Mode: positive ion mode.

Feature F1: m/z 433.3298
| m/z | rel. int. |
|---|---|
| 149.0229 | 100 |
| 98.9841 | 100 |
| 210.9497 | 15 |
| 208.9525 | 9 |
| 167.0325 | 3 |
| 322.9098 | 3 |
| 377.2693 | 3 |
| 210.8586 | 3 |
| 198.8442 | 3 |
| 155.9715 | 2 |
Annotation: Ion formula probably C27H45O4+. Much of the strong signal is not assigned to this ion. Eluted at 2409 s.

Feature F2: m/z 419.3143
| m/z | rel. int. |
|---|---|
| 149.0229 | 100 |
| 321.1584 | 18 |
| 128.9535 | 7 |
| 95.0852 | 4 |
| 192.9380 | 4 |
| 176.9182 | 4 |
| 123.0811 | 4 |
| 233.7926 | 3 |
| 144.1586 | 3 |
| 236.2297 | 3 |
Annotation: C26H43O4+; most likely C26H42O4 as [M+H]+. No structure assigned. Class: Benzene and substituted derivatives. Estimated probability 0.85. Eluted at 2429 s.
Peak assignments: 95.0852 C7H11+; 149.0229 C8H5O3+
Structure candidates for C26H42O4 [M+H]+, most likely first: Diisononyl phthalate, CC(C)CCCCCCOC(=O)c1ccccc1C(=O)OCCCCCCC(C)C: 0.27; Octyl decyl phthalate, CCCCCCCCCCOC(=O)c1ccccc1C(=O)OCCCCCCCC: 0.07; 2-(16-methylheptadecoxycarbonyl)benzoic acid, CC(C)CCCCCCCCCCCCCCCOC(=O)c1ccccc1C(=O)O: 0.05; Dinonyl phthalate, CCCCCCCCCOC(=O)c1ccccc1C(=O)OCCCCCCCCC: 0.05; 2-octadecoxycarbonylbenzoic acid, CCCCCCCCCCCCCCCCCCOC(=O)c1ccccc1C(=O)O: 0.05; something else: 0.51

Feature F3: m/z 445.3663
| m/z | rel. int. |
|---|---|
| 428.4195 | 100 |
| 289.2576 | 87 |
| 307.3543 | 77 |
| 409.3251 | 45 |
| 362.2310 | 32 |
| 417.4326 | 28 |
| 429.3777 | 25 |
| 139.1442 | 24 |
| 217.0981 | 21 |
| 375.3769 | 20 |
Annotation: Ion formula probably C29H49O3+. A better scan would help confirm this. Much of the strong signal is not assigned to this ion. Eluted at 2431 s.

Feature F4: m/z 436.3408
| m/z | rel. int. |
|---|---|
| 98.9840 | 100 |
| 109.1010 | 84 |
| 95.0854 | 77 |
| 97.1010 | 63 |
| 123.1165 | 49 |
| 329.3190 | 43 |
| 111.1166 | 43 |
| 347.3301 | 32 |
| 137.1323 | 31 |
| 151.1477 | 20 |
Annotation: Ion formula probably C26H46NO4+. A better scan would help confirm this. Estimated probability 0.69. Eluted at 2434 s.
Peak assignments: 95.0854 C7H11+; 97.1010 C7H13+; 109.1010 C8H13+; 111.1166 C8H15+; 123.1165 C9H15+; 137.1323 C10H17+; 151.1477 C11H19+; 329.3190 C24H41+; 347.3301 C24H43O+ loss of C2H3NO3
Structure candidates for C26H42O4 [M+NH4]+, most likely first: Maxacalcitol, C=C1C(=CC=C2CCCC3(C)C2CCC3C(C)OCCC(C)(C)O)CC(O)CC1O: 0.21; something else: 0.79

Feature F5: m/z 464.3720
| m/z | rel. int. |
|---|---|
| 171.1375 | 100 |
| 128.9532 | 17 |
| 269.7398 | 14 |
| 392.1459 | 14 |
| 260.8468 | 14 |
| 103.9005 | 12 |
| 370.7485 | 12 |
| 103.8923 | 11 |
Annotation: C28H50NO4+; most likely C28H46O4 as [M+NH4]+. No structure assigned. Class: Steroids and steroid derivatives. Estimated probability 0.70. Eluted at 2457 s.
Peak assignments: 171.1375 C10H19O2+

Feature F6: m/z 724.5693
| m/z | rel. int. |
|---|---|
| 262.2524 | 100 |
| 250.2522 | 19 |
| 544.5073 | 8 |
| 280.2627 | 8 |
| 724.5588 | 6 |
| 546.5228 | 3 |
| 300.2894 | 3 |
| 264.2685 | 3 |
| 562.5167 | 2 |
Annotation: A weak lead: HexCer 36:3;O2, C42H77NO8, [M+H]+. Estimated probability 0.64. Eluted at 2471 s.
Peak assignments: 250.2522 C17H32N+; 262.2524 C18H32N+; 280.2627 C18H34NO+; 544.5073 C36H66NO2+

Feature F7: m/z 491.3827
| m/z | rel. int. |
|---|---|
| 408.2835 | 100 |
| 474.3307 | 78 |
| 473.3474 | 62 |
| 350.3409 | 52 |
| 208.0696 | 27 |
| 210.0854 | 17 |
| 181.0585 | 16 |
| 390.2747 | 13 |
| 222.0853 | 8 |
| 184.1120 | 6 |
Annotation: Ion formula probably C29H51N2O4+. A better scan would help confirm this. Much of the strong signal is not assigned to this ion. Eluted at 2492 s.

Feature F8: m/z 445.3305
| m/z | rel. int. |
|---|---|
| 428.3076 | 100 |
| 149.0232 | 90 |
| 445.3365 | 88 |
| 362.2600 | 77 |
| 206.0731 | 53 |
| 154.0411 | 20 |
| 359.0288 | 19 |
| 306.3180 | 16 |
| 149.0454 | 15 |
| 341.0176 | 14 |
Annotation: Low-mass fragments fit 149.0454 C6H5N4O+. Eluted at 2500 s.

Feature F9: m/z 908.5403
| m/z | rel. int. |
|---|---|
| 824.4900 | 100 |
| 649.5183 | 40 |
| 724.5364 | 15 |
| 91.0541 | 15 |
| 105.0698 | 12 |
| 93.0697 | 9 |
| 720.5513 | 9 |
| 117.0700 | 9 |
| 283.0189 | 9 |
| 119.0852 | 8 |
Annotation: Low-mass fragments fit 119.0852 C9H11+, 117.0700 C9H9+, 105.0698 C8H9+, 93.0697 C7H9+, 91.0541 C7H7+. Eluted at 2501 s.

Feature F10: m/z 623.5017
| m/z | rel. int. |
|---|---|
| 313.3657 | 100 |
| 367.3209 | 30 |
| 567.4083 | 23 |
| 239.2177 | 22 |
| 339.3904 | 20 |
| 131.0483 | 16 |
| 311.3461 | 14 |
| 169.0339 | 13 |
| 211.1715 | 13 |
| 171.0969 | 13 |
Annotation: Composition C41H67O4+; not identified further. A better scan would help confirm this. Much of the strong signal is not assigned to this ion. Eluted at 2530 s.

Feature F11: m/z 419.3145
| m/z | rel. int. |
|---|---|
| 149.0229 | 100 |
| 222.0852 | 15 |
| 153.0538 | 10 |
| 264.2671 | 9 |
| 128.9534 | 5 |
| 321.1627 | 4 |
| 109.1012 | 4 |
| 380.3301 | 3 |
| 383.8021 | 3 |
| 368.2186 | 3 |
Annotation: C26H43O4+; most likely C26H42O4 as [M+H]+. No structure assigned. Class: Benzene and substituted derivatives. Estimated probability 0.74. Eluted at 2530 s.
Peak assignments: 149.0229 C8H5O3+; 153.0538 C8H9O3+
Structure candidates for C26H42O4 [M+H]+, most likely first: Diisononyl phthalate, CC(C)CCCCCCOC(=O)c1ccccc1C(=O)OCCCCCCC(C)C: 0.18; Octyl decyl phthalate, CCCCCCCCCCOC(=O)c1ccccc1C(=O)OCCCCCCCC: 0.06; 2-O-(5-methylhexyl) 1-O-undecyl benzene-1,2-dicarboxylate, CCCCCCCCCCCOC(=O)c1ccccc1C(=O)OCCCCC(C)C: 0.04; 1-O-dodecyl 2-O-(4-methylpentyl) benzene-1,2-dicarboxylate, CCCCCCCCCCCCOC(=O)c1ccccc1C(=O)OCCCC(C)C: 0.04; Dinonyl phthalate, CCCCCCCCCOC(=O)c1ccccc1C(=O)OCCCCCCCCC: 0.04; something else: 0.64

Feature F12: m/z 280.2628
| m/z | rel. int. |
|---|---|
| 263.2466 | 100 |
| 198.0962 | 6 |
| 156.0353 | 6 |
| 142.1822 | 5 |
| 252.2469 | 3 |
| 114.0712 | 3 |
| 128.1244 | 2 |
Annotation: Composition C18H34NO+; not identified further. A better scan would help confirm this. Much of the strong signal is not assigned to this ion. Eluted at 2536 s.

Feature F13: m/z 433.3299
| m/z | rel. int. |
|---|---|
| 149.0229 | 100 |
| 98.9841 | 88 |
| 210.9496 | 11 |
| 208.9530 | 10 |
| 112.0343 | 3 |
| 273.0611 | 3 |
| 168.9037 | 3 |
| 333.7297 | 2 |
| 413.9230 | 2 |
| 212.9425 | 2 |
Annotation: Ion formula probably C27H45O4+. Much of the strong signal is not assigned to this ion. Eluted at 2542 s.

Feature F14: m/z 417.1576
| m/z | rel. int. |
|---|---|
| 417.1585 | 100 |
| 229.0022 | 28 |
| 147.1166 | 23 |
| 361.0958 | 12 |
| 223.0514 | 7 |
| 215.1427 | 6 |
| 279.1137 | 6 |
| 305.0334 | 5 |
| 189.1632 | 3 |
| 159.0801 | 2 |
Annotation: Tentatively CC(C)(C)c1ccc(OP2OCC3(COP(O)OC3)CO2)c(C(C)(C)C)c1 or a related isomer (C19H30O6P2, [M+H]+). Estimated probability 0.51. Eluted at 2570 s.
Peak assignments: 147.1166 C11H15+; 159.0801 C11H11O+; 189.1632 C14H21+; 215.1427 C15H19O+; 223.0514 C11H12O3P+; 229.0022 C5H11O6P2+; 279.1137 C15H20O3P+; 305.0334 C11H15O6P2+; 361.0958 C15H23O6P2+ loss of C4H8; 417.1585 C19H31O6P2+ precursor
Structure candidates for C19H30O6P2 [M+H]+, most likely first: CC(C)(C)c1ccc(OP2OCC3(COP(O)OC3)CO2)c(C(C)(C)C)c1: 0.35; something else: 0.65

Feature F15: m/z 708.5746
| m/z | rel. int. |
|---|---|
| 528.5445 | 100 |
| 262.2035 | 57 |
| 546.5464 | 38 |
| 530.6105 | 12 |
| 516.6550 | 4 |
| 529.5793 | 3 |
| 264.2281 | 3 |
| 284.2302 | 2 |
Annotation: Composition C42H78NO7+; not identified further. A better scan would help confirm this. Eluted at 2578 s.

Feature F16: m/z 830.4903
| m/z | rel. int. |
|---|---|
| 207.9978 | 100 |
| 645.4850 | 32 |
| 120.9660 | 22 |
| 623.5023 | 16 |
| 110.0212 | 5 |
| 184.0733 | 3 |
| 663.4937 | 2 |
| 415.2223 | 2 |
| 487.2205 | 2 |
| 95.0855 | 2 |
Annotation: C44H74NNaO10P+; most likely C44H74NO10P as [M+Na]+. No structure assigned. Class: Glycerophospholipids. Estimated probability 0.80. Eluted at 2585 s.
Peak assignments: 110.0212 C3H5NNaO2+; 207.9978 C3H8NNaO6P+

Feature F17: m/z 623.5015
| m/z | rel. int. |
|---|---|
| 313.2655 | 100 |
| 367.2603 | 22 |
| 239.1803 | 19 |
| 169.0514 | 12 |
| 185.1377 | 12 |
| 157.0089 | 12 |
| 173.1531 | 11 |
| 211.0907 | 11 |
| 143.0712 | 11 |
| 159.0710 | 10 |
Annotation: Composition C41H67O4+; not identified further. A better scan would help confirm this. Much of the strong signal is not assigned to this ion. Eluted at 2592 s.

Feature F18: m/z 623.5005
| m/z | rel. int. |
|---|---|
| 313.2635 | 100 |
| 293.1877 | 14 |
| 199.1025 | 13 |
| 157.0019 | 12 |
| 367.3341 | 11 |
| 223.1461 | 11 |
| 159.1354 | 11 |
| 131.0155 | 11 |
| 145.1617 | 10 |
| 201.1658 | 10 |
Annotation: Composition C41H67O4+; not identified further. A better scan would help confirm this. Much of the strong signal is not assigned to this ion. Eluted at 2656 s.

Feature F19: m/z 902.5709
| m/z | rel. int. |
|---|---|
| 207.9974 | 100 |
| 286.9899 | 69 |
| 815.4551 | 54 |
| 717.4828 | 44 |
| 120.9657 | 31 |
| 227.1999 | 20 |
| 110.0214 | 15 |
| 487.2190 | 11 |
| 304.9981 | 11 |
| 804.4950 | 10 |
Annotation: Ion formula probably C47H85NO13P+. Another ion of the same compound would help confirm this. Estimated probability 0.83. Eluted at 2668 s.
Peak assignments: 227.1999 C14H27O2+; 717.4828 C41H67NO9+•

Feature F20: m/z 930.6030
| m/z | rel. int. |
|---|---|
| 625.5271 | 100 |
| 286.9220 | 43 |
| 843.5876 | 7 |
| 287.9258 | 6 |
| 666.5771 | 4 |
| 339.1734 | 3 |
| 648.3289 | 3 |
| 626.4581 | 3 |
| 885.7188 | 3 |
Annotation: Ion formula probably C49H89NO13P+. Estimated probability 0.51. Eluted at 2687 s.

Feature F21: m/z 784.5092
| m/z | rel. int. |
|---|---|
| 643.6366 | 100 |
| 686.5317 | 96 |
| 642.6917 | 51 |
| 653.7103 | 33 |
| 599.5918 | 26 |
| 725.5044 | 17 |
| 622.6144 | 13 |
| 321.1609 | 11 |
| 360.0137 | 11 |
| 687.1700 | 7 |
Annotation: Composition C42H75NO10P+; not identified further. A better scan would help confirm this. Eluted at 2689 s.

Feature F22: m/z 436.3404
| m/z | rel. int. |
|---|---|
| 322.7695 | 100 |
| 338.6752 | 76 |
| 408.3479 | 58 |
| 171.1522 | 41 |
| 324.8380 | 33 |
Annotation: Composition C26H46NO4+; not identified further. Eluted at 2708 s.

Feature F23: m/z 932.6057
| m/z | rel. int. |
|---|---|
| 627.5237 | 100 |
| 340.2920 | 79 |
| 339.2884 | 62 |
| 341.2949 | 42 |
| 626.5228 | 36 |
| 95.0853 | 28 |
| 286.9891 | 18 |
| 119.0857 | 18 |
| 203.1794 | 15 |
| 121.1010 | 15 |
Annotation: Low-mass fragments fit 121.1010 C9H13+, 119.0857 C9H11+, 95.0853 C7H11+. Eluted at 2711 s.

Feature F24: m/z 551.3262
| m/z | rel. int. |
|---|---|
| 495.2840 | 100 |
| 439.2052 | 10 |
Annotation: Composition C34H48O4P+; not identified further. A better scan would help confirm this. Eluted at 2740 s.

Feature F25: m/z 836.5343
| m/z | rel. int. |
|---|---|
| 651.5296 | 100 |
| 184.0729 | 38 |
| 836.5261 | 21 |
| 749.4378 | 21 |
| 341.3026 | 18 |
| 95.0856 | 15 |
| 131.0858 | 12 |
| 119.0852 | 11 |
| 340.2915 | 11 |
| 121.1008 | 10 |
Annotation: Low-mass fragments fit 131.0858 C10H11+, 121.1008 C9H13+, 119.0852 C9H11+, 95.0856 C7H11+. Eluted at 2773 s.

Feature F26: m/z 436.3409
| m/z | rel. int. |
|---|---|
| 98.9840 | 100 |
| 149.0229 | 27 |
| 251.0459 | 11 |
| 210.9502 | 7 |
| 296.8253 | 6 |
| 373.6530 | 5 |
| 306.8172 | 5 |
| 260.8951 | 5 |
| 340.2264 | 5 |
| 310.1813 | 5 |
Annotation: Ion formula probably C26H46NO4+. Much of the strong signal is not assigned to this ion. Eluted at 2775 s.

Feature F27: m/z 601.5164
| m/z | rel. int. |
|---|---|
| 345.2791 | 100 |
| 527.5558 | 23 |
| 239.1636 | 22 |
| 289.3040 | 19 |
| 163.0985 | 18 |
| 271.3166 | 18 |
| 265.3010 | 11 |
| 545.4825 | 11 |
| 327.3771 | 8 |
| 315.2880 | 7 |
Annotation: Ion formula probably C39H69O4+. Estimated probability 0.79. Eluted at 2779 s.
Peak assignments: 239.1636 C14H23O3+; 315.2880 C19H39O3+; 345.2791 C23H37O2+

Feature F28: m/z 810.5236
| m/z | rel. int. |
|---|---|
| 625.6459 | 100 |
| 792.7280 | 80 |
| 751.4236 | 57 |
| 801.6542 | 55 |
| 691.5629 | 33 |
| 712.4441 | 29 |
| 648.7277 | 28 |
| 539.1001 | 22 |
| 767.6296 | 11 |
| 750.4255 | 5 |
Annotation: Ion formula probably C44H77NO10P+. Much of the strong signal is not assigned to this ion. Eluted at 2818 s.

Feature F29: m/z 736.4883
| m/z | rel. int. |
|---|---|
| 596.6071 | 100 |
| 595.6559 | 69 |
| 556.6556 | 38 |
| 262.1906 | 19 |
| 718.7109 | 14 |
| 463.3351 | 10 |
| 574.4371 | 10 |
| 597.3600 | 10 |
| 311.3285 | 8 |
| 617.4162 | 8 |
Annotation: Composition C41H71NO8P+; not identified further. A better scan would help confirm this. Much of the strong signal is not assigned to this ion. Eluted at 2819 s.

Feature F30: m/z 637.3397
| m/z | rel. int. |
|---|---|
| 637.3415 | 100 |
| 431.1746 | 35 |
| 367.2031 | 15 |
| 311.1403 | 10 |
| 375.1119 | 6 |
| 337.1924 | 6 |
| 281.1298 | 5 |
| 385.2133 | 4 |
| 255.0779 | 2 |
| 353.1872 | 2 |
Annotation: Candidate ion formulas, none certain: C34H55O7P2+ (score 0.46, explains 97%). Eluted at 2823 s.

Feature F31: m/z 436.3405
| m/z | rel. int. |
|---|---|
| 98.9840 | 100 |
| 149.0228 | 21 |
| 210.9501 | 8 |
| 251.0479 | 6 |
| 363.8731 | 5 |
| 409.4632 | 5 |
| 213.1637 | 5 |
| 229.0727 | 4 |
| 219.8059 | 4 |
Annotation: Ion formula probably C26H46NO4+. Much of the strong signal is not assigned to this ion. Eluted at 2844 s.

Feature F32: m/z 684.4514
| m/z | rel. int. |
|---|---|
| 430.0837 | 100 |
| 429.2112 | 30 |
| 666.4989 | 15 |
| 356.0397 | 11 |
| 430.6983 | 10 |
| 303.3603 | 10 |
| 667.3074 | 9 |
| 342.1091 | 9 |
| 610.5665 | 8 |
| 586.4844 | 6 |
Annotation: Reads as siloxane background ion. A better scan would help confirm this. Estimated probability 0.93. Eluted at 2851 s.

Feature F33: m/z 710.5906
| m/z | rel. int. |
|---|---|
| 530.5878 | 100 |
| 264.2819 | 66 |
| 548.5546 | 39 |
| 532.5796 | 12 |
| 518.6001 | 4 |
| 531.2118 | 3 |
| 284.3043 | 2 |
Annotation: Ion formula probably C42H80NO7+. Eluted at 2872 s.

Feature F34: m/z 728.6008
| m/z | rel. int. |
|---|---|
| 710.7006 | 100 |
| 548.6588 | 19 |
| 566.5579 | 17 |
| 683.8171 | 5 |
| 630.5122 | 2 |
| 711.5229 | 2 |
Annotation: Ion formula probably C42H82NO8+. Much of the strong signal is not assigned to this ion. Eluted at 2873 s.

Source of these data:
Organism or sample type: Mus musculus
Mass spectrometer: LTQ Orbitrap Velos
Treatment: wild-type West Nile virus
Strain: C57BL/6J
Extract: MPLEx chloroform/methanol, lipid phase
Time: 2 days
Method: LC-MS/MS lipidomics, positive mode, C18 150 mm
Material: brain cortex
Title: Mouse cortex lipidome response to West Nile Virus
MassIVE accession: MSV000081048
